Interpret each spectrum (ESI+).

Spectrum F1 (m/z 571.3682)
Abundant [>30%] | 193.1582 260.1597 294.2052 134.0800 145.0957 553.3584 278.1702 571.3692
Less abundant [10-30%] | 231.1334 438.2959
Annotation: Mass differences fit H2O to 553.3584. Tentative formulas, best first: C33H51N2O6+ (96% of fragment height). tR 7.9 min.

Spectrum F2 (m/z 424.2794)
Abundant [>30%] | 145.0959 [C6H13N2O2+] 179.1425 [C12H19O+]
Less abundant [10-30%] | 280.1903 180.1457 252.1961 [C15H26NO2+ (C7H12N2O3 lost)] 95.0473 [C6H7O+]
Low abundance [<10%] | 146.0998 97.0995 [C7H13+] 406.2691 [C22H36N3O4+ (H2O lost)] 161.1321 [C12H17+]
Annotation: Ion formula probably C22H38N3O5+. tR 8.2 min.

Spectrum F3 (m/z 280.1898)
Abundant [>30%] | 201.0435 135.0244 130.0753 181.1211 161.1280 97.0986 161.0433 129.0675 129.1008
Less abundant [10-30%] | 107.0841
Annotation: Ion formula probably C16H26NO3+. tR 8.2 min.

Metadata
Organism: Photorhabdus
Mass spectrometer: impact
Study design: UPLC-HRMS screen of 30 entomopathogenic bacterial strains of the genera Xenorhabdus and Photorhabdus. Culture extracts of each strain were measured alongside blanks and medium controls to compare their metabolite profiles.
Preparation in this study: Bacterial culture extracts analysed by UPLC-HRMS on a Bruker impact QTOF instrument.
Title: Xenorhabdus Photorhabdus GoetheUni
